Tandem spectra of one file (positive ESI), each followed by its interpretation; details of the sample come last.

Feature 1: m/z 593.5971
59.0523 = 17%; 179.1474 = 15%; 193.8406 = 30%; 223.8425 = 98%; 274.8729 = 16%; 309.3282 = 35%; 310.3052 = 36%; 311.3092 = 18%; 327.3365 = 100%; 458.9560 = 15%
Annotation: Likely formula C38H76N2O2 ([M+H]+, ion C38H77N2O2+). Much of the strong signal is not assigned to this ion. It comes off at 8.6 min.

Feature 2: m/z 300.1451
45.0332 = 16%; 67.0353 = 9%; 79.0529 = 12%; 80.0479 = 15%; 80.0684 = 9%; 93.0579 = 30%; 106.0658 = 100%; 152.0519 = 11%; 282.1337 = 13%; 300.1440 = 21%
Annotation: Neutral losses: H2O to 282.1337. Ranked ion formulas (unconfirmed): C14H22NO6+, score 0.78. If right, neutral C14H21NO6, [M+H]+. Assuming C14H22NO6+: main product ions: 282.1337 C14H20NO5+, 106.0658 C7H8N+, 45.0332 C2H5O+. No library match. It comes off at 8.7 min.

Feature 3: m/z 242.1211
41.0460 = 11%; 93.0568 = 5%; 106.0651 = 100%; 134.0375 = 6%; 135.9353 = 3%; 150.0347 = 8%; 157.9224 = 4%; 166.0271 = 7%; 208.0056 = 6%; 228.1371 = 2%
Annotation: Best ion formula, uncertain: C12H20NO2S+. A better scan would help confirm this. (p = 0.72). It comes off at 8.9 min.
Peak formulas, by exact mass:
  106.0651 C7H8N+

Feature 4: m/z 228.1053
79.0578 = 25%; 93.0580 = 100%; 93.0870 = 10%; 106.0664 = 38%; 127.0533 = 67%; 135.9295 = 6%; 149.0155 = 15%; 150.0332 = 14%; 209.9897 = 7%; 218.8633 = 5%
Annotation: Best ion formula, uncertain: C11H18NO2S+. A better scan would help confirm this. (p = 0.69). It comes off at 8.9 min.
Peak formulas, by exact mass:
  127.0533 C10H7+
  93.0580 C6H7N+•

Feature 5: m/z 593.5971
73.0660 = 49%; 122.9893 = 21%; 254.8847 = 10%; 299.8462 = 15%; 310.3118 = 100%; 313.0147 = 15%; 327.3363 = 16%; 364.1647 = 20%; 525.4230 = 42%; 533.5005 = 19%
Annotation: Likely formula C38H76N2O2 ([M+H]+, ion C38H77N2O2+). It comes off at 8.9 min.

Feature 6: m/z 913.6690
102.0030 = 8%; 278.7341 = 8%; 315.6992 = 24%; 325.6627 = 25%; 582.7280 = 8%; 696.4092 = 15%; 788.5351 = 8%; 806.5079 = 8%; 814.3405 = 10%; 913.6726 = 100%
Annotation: Best ion formula, uncertain: C57H94KO6+. Another ion of the same compound would help confirm this. It comes off at 9.0 min.

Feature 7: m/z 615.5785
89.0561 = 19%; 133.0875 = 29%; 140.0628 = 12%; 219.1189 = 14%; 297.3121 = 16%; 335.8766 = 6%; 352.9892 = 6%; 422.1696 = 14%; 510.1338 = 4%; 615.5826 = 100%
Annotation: Best ion formula, uncertain: C38H76N2NaO2+. Another ion of the same compound would help confirm this. It comes off at 9.0 min.

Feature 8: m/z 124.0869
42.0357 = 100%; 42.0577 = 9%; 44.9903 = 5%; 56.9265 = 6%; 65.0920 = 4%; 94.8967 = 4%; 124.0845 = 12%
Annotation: Likely formula C6H9N3 ([M+H]+, ion C6H10N3+). Much of the strong signal is not assigned to this ion. It comes off at 9.0 min.

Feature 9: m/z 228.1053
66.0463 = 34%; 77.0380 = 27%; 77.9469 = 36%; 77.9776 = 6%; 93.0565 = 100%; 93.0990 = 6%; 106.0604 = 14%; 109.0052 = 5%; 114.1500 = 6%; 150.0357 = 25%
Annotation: Best ion formula, uncertain: C11H18NO2S+. A better scan would help confirm this. (p = 0.69). It comes off at 9.0 min.
Peak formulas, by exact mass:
  93.0565 C6H7N+•
  77.0380 C6H5+

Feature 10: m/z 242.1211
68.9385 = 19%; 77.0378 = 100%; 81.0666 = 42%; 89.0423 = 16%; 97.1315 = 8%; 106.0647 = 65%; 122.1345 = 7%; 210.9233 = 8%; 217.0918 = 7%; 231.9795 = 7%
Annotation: Likely formula C12H19NO2S ([M+H]+, ion C12H20NO2S+). (p = 0.74). It comes off at 9.1 min.
Peak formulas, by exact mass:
  106.0647 C7H8N+
  89.0423 C4H9S+
  77.0378 C6H5+

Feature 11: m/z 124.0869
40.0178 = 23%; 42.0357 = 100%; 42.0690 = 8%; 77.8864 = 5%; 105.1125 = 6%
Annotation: Likely formula C6H9N3 ([M+H]+, ion C6H10N3+). Much of the strong signal is not assigned to this ion. It comes off at 9.2 min.

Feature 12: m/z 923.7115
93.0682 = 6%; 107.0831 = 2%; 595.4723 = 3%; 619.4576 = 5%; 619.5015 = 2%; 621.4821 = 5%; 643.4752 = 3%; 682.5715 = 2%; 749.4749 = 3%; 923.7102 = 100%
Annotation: Likely formula C59H96O6 ([M+Na]+, ion C59H96NaO6+). It comes off at 9.3 min.

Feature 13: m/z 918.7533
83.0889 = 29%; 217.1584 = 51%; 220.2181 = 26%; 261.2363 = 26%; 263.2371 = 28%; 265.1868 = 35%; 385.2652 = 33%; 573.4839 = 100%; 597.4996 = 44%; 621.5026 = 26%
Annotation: The ion is C59H100NO6+. It comes off at 9.3 min.

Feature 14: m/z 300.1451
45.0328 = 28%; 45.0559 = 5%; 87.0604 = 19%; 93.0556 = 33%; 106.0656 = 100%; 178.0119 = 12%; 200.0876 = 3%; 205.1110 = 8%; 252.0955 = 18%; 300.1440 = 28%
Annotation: Low-mass fragments fit 106.0656 C7H8N+, 45.0328 C2H5O+. Formula: undetermined. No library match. It comes off at 9.4 min.

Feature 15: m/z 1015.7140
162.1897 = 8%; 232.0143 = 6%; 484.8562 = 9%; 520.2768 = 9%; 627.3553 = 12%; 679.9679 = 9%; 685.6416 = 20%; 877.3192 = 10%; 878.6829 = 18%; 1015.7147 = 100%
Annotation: Best ion formula, uncertain: C65H100KO6+. Another ion of the same compound would help confirm this. It comes off at 9.4 min.

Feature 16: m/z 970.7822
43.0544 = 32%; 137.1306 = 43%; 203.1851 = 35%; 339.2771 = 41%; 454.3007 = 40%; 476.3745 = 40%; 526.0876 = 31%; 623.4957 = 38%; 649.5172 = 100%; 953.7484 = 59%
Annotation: Best ion formula, uncertain: C63H104NO6+. It comes off at 9.4 min.

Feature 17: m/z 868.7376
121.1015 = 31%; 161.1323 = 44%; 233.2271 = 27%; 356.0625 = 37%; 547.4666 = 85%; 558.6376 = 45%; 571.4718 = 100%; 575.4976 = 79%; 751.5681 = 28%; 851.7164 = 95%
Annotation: The ion is C55H98NO6+. It comes off at 9.4 min.

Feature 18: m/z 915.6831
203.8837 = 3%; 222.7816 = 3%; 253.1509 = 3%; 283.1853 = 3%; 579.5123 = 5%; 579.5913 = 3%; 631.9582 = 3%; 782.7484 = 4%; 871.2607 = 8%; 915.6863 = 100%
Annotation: The ion is C57H96KO6+. Another ion of the same compound would help confirm this. It comes off at 9.5 min.

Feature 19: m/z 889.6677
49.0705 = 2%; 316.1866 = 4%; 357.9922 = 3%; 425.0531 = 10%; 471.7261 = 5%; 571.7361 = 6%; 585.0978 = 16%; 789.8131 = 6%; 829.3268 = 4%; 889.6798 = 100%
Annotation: Best ion formula, uncertain: C55H94KO6+. Another ion of the same compound would help confirm this. It comes off at 9.5 min.

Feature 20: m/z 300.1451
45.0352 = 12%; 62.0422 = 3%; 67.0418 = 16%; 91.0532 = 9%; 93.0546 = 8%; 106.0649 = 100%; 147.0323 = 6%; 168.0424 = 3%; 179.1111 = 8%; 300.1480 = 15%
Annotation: Low-mass fragments fit 106.0649 C7H8N+, 93.0546 C3H9O3+. Ranked ion formulas (unconfirmed): C14H22NO6+, score 0.22. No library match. It comes off at 9.6 min.

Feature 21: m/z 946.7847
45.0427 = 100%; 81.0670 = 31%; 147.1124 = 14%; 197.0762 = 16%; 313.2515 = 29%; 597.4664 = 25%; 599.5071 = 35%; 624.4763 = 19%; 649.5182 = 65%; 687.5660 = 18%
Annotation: The ion is C61H104NO6+. It comes off at 9.6 min.

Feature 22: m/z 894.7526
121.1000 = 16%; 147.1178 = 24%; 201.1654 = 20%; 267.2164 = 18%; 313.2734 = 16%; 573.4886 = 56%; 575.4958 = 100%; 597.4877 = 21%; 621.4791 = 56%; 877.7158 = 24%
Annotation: The ion is C57H100NO6+. It comes off at 9.6 min.

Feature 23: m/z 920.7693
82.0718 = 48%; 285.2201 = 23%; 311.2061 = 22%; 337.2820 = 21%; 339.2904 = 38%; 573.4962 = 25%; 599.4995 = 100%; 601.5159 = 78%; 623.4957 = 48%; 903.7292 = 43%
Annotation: The ion is C59H102NO6+. It comes off at 9.6 min.

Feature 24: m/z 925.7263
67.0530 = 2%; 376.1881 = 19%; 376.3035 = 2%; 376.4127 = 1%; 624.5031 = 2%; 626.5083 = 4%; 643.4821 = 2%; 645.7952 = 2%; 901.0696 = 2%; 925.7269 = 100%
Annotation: Best ion formula, uncertain: C59H98NaO6+. It comes off at 9.7 min.
Peak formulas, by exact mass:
  925.7269 C59H98NaO6+ (precursor)
  626.5083 C44H66O2+•
  376.1881 C21H28O6+•

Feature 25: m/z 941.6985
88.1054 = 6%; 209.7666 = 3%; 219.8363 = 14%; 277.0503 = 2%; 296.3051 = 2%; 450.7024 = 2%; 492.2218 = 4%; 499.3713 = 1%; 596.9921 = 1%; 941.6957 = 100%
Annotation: The ion is C59H98KO6+. Another ion of the same compound would help confirm this. It comes off at 9.7 min.

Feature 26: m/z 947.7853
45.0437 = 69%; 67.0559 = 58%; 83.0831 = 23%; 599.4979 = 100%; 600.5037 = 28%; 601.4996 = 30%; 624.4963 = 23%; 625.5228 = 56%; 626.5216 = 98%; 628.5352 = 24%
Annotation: The ion is C61H104NO6+. What was isolated is the M+1 isotope of that ion. It comes off at 9.7 min.

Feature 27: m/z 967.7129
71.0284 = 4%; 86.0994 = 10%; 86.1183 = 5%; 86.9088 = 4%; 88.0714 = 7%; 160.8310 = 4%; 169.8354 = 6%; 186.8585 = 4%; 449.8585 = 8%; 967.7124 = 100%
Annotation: Best ion formula, uncertain: C61H100KO6+. Another ion of the same compound would help confirm this. It comes off at 9.7 min.

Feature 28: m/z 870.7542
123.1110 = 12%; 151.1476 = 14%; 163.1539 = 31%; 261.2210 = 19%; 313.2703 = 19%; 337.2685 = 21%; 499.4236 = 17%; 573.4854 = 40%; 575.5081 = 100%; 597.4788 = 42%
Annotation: The ion is C55H100NO6+. It comes off at 9.8 min.

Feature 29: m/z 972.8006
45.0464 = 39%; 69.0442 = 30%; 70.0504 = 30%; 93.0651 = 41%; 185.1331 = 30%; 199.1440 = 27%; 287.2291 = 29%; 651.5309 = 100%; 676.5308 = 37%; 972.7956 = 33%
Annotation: The ion is C63H106NO6+. It comes off at 9.8 min.

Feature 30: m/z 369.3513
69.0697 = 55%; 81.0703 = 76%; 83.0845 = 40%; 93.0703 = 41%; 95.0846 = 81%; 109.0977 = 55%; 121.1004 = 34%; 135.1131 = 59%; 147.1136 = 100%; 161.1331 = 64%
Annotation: Best ion formula, uncertain: C27H45+. A better scan would help confirm this. (p = 0.83). It comes off at 9.9 min.
Peak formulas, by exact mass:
  161.1331 C12H17+
  121.1004 C9H13+
  95.0846 C7H11+
  93.0703 C7H9+
  83.0845 C6H11+
  81.0703 C6H9+
  69.0697 C5H9+

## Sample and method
Organism or sample type: Mus musculus
Preparation in this study: Plasma lipidomics by CSH column LC-QTOF (Agilent 6530B), positive mode, MS/MS of pooled samples.
Run details: strain: NOD; material: plasma; health: non-diabetic; method: CSH lipidomics, positive mode, MS/MS, Agilent 6530B QTOF
Title: Metabolomics Workbench ST000075 - GNPS - Combined Metabolomics and Lipidomics of Type 1 Diabetes (QTOF)
